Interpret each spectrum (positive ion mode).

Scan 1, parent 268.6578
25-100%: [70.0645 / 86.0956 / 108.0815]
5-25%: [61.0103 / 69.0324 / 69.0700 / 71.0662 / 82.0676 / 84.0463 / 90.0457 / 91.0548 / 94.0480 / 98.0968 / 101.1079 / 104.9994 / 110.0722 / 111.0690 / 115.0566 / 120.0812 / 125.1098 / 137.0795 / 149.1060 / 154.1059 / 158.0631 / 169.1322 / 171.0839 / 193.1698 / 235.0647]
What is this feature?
Unknown. It comes off at 446 s.

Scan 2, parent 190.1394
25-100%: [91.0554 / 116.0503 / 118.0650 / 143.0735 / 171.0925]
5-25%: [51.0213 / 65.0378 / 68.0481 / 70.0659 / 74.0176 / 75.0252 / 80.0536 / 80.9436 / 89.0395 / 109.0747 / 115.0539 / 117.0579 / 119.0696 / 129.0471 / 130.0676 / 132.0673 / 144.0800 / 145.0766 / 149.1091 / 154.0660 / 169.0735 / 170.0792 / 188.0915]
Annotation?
No confident match or formula. It comes off at 447 s.

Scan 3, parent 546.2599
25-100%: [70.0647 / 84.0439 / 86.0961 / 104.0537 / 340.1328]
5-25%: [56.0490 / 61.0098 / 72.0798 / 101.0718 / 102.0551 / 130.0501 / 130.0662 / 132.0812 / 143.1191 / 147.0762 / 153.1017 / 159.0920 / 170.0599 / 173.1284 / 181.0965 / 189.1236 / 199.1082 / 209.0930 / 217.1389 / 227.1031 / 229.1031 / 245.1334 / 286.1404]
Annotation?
Best ion formula, uncertain: C23H40N5O8S+. It comes off at 449 s.

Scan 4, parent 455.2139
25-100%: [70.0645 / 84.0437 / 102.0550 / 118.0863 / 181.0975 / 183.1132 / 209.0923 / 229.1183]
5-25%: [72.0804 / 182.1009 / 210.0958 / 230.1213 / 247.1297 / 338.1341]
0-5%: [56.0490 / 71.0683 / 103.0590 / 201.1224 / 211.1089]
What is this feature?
Ion C20H31N4O8+, likely [M+H]+ of C20H30N4O8; structure open. It comes off at 449 s.
Structure candidates for C20H32N4O9 [M+H-H2O]+, most likely first: CC(C)C(NC(=O)C(CCC(=O)O)NC(=O)C1CCCN1C(=O)C(N)CCC(=O)O)C(=O)O (in silico), p=10%; something else, p=90%

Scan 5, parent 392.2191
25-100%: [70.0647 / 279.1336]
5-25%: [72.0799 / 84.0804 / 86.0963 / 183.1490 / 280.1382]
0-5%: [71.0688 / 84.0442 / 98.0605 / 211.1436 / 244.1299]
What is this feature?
Peaks explained: 279.1336 C14H19N2O4+, 70.0647 C4H8N+. Tentatively Ile-Pro-Tyr, CCC(C)C(N)C(=O)N1CCCC1C(=O)NC(Cc1ccc(O)cc1)C(=O)O or a related isomer (C20H29N3O5, [M+H]+). Likely class: Carboxylic acids and derivatives. It comes off at 449 s.
Structure candidates for C20H29N3O5 [M+H]+, most likely first: Ile-Pro-Tyr, CCC(C)C(N)C(=O)N1CCCC1C(=O)NC(Cc1ccc(O)cc1)C(=O)O, p=29%; Leu-Pro-Tyr, CC(C)CC(N)C(=O)N1CCCC1C(=O)NC(Cc1ccc(O)cc1)C(=O)O, p=15%; something else, p=56%

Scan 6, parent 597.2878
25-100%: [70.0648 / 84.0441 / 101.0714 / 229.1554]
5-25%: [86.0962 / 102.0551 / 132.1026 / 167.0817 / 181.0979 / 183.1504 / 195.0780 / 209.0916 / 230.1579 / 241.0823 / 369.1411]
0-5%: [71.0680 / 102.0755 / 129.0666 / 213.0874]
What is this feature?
Main product ions: 229.1554 C11H21N2O3+, 101.0714 C4H9N2O+, 84.0441 C4H6NO+, 70.0648 C4H8N+. Ion C26H41N6O10+, likely [M+H]+ of C26H40N6O10; structure open. It comes off at 450 s.

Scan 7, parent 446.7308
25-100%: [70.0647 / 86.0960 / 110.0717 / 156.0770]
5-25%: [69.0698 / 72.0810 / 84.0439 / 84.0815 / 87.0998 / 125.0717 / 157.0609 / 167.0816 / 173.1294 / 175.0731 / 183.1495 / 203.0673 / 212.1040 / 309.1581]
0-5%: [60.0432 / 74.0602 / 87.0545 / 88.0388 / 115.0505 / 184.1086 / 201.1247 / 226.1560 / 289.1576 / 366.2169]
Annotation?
By mass alone: 156.0770 C6H10N3O2+, 86.0960 C5H12N+, 70.0647 C4H8N+. It comes off at 451 s.

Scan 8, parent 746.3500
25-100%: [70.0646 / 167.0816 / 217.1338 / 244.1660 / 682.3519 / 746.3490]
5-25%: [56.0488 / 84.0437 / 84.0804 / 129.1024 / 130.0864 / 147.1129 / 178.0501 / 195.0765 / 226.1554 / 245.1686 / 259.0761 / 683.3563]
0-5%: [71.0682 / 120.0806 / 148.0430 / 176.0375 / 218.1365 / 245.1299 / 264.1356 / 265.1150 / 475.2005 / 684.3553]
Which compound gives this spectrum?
By mass alone: 167.0816 C8H11N2O2+, 147.1129 C6H15N2O2+, 130.0864 C6H12NO2+. It comes off at 454 s.

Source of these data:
Source: Pseudomonas aeruginosa
Acquired on: timsTOF Pro
Preparation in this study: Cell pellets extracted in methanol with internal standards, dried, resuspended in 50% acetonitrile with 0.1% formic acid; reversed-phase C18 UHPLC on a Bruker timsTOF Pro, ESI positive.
This injection: time: grown to OD600 about 2; material: bacterial cell pellet; medium: LB medium; extract: methanol; strain: isolate MHH16563; method: reversed-phase C18 LC-MS, ESI positive, timsTOF Pro
Project: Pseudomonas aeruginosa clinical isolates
